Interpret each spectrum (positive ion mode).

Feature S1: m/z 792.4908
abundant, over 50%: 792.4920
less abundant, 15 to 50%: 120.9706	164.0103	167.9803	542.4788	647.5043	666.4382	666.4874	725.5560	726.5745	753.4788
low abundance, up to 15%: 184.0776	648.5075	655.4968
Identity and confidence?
Formula: undetermined. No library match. tR 11.6 min.

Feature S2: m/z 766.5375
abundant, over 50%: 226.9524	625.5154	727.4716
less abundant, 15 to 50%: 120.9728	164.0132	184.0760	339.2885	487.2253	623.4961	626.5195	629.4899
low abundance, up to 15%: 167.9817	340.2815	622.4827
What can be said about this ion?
The ion is C43H77NO8P+. tR 12.2 min.

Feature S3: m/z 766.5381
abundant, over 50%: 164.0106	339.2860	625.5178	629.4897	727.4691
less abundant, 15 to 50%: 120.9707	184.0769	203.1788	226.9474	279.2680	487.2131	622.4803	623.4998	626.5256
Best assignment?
Tentative composition C43H77NO8P+. Likely class: Glycerophospholipids. (p = 0.79). tR 12.1 min.
Peak assignments: 164.0106 C4H7NO4P+; 184.0769 C12H10NO+; 203.1788 C15H23+; 279.2680 C19H35O+; 626.5256 C37H73NO4P+; 629.4897 C36H70O6P+

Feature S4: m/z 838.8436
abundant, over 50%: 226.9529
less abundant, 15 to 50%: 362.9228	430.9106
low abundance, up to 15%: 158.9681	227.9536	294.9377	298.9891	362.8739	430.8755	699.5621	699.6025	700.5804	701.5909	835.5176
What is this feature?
Probably not a sample metabolite as such: salt cluster ion, C12H8O20F6Na11+. (p = 0.89). tR 11.9 min.

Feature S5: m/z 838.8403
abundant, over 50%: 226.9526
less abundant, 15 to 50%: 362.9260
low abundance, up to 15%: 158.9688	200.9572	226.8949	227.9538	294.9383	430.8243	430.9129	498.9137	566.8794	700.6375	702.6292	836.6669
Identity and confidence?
Probably not a sample metabolite as such: salt cluster ion, C12H8O20F6Na11+. (p = 0.89). tR 11.4 min.

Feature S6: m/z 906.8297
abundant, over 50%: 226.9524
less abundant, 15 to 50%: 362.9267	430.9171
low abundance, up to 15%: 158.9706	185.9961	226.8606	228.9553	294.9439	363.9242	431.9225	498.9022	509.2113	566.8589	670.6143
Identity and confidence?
Probably not a sample metabolite as such: salt cluster ion, C13H9O22F6Na12+. This scan alone may not settle the call. (p = 0.69). tR 11.9 min.

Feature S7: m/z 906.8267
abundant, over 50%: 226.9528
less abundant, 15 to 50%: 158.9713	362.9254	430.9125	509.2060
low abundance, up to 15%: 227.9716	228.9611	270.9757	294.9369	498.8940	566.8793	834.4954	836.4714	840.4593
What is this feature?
Probably not a sample metabolite as such: salt cluster ion, C13H13O26Na14+. (p = 0.90). tR 11.3 min.

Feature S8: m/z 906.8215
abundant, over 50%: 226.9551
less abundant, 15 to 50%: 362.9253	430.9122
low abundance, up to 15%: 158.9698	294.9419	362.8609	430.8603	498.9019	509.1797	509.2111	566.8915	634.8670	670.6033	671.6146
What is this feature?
Probably not a sample metabolite as such: salt cluster ion, C13H13O26Na14+. (p = 0.90). tR 11.7 min.

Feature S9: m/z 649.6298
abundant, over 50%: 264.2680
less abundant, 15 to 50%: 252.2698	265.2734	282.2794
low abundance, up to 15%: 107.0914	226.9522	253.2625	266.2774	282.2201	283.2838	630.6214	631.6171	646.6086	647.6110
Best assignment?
Tentatively the lipid Cer 42:2;O2 (C42H81NO3, [M+H]+). The selected precursor is its M+1 isotope peak. (p = 0.57). tR 11.6 min.

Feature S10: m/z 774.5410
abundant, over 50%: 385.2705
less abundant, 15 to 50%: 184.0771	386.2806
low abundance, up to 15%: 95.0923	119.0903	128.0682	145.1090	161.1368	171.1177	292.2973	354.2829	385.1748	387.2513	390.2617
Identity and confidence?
Tentative composition C45H77NO7P+. This scan alone may not settle the call. (p = 0.77). tR 12.4 min.
Peak assignments: 171.1177 C13H15+; 385.2705 C18H42O6P+; 386.2806 C21H41NO3P+

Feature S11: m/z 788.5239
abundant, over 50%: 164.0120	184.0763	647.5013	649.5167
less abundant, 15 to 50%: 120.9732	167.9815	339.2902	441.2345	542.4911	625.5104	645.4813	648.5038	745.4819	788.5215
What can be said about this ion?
Tentative composition C45H75NO8P+. This scan alone may not settle the call. (p = 0.71). tR 12.2 min.
Peak assignments: 184.0763 C12H10NO+; 339.2902 C21H39O3+; 649.5167 C43H69O4+; 745.4819 C43H70O8P+; 788.5215 C45H75NO8P+ (precursor)

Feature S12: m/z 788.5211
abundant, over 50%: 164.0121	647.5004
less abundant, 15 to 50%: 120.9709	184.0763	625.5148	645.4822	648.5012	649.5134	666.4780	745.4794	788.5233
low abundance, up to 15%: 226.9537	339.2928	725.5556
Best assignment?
Tentative composition C45H75NO8P+. This scan alone may not settle the call. (p = 0.70). tR 12.2 min.
Peak assignments: 184.0763 C12H10NO+; 339.2928 C24H37N+•; 666.4780 C42H67O4P+•; 745.4794 C43H70O8P+; 788.5233 C45H75NO8P+ (precursor)

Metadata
Source given for the study: animalia
Acquired on: maXis
Preparation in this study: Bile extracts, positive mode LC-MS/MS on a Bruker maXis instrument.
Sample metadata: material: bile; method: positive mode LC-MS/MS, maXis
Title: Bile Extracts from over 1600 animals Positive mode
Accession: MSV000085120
